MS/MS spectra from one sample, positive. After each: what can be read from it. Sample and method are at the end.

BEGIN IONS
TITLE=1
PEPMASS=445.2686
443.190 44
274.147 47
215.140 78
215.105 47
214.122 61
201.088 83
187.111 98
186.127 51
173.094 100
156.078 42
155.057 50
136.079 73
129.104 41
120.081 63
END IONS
Ion formula probably C20H37N4O7+. A better scan would help confirm this. (p = 0.71). It comes off at 210 s.
Annotated peaks: 215.140: C10H19N2O3+; 215.105: C14H15O2+; 214.122: C14H16NO+; 201.088: C8H13N2O4+; 187.111: C13H15O+; 186.127: C13H16N+; 120.081: C8H10N+
Ranked candidates for C20H36N4O7 [M+H]+: CC(C)CC(NC(=O)C(NC(=O)C(N)CC(=O)O)C(C)C)C(=O)NC(C(=O)O)C(C)C (in silico) (10%); CCC(C)C(NC(=O)C(NC(=O)C(N)CC(=O)O)C(C)C)C(=O)NC(C(=O)O)C(C)C (in silico) (3%); something else (87%)

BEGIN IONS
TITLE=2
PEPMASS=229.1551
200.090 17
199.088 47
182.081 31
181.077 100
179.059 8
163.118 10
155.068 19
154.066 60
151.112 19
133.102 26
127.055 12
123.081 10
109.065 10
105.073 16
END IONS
Fragments with one fitting formula: 151.112 C10H15O+, 133.102 C10H13+, 123.081 C8H11O+. It comes off at 213 s.

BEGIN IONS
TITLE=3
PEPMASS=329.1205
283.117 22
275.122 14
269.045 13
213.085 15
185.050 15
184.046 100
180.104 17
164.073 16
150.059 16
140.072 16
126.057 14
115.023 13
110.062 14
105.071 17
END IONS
Unknown. It comes off at 245 s.

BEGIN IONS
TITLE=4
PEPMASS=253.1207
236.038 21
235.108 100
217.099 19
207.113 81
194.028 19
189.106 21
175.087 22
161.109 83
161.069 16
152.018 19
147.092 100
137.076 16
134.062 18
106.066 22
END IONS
Formula candidates: C10H22O5P+, score 0.64. The first would be C10H21O5P as [M+H]+. Under C10H22O5P+: fragments: 235.108 C10H20O4P+, 217.099 C10H18O3P+, 207.113 C9H20O3P+. Losses from the precursor: H2O to 235.108, 2 H2O to 217.099, CH2O2 to 207.113, CH2O2 + H2O to 189.106. It comes off at 223 s.

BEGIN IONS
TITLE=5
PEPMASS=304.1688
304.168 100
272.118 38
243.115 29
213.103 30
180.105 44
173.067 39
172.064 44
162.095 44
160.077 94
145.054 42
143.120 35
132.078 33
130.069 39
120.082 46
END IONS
Fragments with one fitting formula: 120.082 C8H10N+. Often a marker: 120.082 (phenylalanine immonium); isomers are possible. It comes off at 220 s.

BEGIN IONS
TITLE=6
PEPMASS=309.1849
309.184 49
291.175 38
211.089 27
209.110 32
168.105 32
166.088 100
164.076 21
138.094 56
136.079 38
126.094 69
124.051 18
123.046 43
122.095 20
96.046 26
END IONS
Losses from the precursor: H2O to 291.175. It comes off at 254 s.

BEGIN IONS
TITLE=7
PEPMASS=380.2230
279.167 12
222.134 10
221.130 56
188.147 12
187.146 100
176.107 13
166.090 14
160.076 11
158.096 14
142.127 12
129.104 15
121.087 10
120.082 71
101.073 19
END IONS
Unknown. It comes off at 234 s.

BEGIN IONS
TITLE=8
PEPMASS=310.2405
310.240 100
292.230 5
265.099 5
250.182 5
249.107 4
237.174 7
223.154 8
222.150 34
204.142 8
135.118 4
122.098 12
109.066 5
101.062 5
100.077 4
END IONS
Losses from the precursor: H2O to 292.230. Fragments with one fitting formula: 109.066 C7H9O+, 100.077 C5H10NO+. It comes off at 222 s.

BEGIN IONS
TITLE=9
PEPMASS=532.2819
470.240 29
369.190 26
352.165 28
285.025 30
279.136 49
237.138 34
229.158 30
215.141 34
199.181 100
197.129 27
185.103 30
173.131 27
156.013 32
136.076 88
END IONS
Fragments with one fitting formula: 136.076 C8H10NO+. Often a marker: 136.076 (tyrosine immonium); isomers are possible. It comes off at 218 s.

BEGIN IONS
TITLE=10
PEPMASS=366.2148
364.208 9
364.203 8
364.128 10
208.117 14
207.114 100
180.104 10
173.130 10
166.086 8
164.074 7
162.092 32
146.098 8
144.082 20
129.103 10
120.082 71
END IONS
Fragments with one fitting formula: 129.103 C6H13N2O+. It comes off at 233 s.

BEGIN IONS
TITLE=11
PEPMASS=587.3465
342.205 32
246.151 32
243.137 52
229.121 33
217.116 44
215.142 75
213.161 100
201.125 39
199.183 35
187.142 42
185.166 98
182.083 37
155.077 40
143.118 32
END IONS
Fragments with one fitting formula: 143.118 C7H15N2O+. It comes off at 214 s.

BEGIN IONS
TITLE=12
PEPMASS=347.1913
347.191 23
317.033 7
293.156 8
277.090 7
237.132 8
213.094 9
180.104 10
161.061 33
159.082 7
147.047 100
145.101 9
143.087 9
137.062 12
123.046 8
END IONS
Ion formula probably C14H27N4O6+. This spectrum alone may not be enough to confirm it. Some main peaks are unassigned, so the spectrum may be mixed. It comes off at 261 s.

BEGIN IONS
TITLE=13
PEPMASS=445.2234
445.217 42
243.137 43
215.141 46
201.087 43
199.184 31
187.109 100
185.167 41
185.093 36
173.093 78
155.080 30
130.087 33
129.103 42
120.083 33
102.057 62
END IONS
Fragments with one fitting formula: 129.103 C6H13N2O+. It comes off at 209 s.

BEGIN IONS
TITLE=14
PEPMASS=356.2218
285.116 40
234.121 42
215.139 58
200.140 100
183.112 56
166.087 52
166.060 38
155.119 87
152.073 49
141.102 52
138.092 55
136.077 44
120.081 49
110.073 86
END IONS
Ion formula probably C22H30NO3+. Some main peaks are unassigned, so the spectrum may be mixed. It comes off at 212 s.

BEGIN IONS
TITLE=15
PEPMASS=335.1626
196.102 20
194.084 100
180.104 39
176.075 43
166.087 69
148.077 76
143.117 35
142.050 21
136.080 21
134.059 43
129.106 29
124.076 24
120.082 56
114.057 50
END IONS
Fragments with one fitting formula: 120.082 C8H10N+. Often a marker: 120.082 (phenylalanine immonium); isomers are possible. It comes off at 233 s.

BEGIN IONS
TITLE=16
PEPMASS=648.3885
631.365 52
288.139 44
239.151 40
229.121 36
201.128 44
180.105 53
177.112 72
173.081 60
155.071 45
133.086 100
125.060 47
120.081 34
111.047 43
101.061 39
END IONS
Fragments with one fitting formula: 125.060 C7H9O2+, 120.081 C8H10N+, 101.061 C5H9O2+. Often a marker: 120.081 (phenylalanine immonium); isomers are possible. It comes off at 243 s.

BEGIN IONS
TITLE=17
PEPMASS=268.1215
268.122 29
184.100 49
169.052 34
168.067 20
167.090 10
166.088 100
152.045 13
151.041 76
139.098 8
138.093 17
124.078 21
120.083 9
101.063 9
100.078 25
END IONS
Unassigned. It comes off at 249 s.

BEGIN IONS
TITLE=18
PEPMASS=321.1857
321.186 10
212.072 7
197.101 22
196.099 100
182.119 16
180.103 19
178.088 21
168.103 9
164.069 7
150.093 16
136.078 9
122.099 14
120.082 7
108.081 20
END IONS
Fragments with one fitting formula: 108.081 C7H10N+. It comes off at 258 s.

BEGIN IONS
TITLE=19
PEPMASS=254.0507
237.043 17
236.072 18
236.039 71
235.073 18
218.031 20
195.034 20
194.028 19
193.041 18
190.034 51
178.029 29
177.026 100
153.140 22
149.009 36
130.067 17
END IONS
Formula candidates: C8H16NO4S2+, score 0.19. Losses from the precursor: H2O to 236.039, 2 H2O to 218.031, C2H4O2 to 194.028, CH2O2 + H2O to 190.034. It comes off at 210 s.

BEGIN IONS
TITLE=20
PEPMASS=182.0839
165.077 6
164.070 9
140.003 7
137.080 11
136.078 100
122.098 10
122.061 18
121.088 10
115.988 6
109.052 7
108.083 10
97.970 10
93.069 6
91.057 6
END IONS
Ion formula probably C6H16NO3S+. (p = 0.59). It comes off at 256 s.
Annotated peaks: 136.078: C5H14NOS+ (loss of CH2O2); 91.057: C4H11S+ (loss of C2H5NO3)

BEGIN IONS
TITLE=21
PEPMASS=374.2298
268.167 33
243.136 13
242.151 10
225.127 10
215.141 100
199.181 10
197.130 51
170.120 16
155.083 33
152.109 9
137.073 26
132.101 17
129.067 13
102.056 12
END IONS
Ion formula probably C17H32N3O6+. A better scan would help confirm this. It comes off at 211 s.

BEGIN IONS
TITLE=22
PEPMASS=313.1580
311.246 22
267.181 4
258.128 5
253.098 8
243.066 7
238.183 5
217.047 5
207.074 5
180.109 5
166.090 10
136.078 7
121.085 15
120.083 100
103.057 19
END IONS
Formula candidates: C15H25N2O3S+, score 0.18. It comes off at 227 s.

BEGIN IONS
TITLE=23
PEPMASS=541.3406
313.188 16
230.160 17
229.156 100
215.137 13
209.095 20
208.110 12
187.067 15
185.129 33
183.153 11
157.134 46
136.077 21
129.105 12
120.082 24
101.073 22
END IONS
Ion formula probably C26H46N5O7+. What was isolated is the M+1 isotope of that ion. (p = 0.54). It comes off at 213 s.

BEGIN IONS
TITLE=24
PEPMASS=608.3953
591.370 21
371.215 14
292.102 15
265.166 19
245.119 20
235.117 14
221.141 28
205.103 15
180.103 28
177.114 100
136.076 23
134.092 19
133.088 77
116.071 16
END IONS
Losses from the precursor: NH3 to 591.370. Fragments with one fitting formula: 116.071 C5H10NO2+. It comes off at 245 s.

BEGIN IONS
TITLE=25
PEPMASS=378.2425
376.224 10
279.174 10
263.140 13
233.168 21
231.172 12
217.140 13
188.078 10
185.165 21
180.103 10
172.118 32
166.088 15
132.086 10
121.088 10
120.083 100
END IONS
Ion formula probably C22H36NO2S+. A better scan would help confirm this. It comes off at 250 s.

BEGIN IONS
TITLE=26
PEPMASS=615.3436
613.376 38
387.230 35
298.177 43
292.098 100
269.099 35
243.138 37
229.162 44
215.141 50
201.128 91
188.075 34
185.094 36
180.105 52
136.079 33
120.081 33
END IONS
Fragments with one fitting formula: 120.081 C8H10N+. Often a marker: 120.081 (phenylalanine immonium); isomers are possible. It comes off at 242 s.

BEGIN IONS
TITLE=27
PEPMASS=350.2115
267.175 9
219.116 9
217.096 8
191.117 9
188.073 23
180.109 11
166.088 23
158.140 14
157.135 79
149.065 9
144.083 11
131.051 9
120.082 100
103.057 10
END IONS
No annotation. It comes off at 242 s.

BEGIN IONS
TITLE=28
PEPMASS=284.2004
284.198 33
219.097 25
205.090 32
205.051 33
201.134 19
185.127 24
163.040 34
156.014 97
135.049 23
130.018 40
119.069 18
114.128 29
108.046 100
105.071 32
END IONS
Fragments with one fitting formula: 114.128 C7H16N+. It comes off at 234 s.

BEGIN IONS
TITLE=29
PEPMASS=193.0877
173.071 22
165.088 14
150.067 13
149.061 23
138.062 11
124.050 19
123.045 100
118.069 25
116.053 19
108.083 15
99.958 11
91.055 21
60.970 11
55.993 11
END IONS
Fragments with one fitting formula: 123.045 C7H7O2+, 91.055 C7H7+. Often a marker: 91.055 (benzyl or tropylium); isomers are possible. It comes off at 223 s.

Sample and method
The study covers: Homo sapiens, Rattus norvegicus
Acquired on: maXis
Preparation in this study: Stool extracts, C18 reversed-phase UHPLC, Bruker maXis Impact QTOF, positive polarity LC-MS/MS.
Material: stool
Method: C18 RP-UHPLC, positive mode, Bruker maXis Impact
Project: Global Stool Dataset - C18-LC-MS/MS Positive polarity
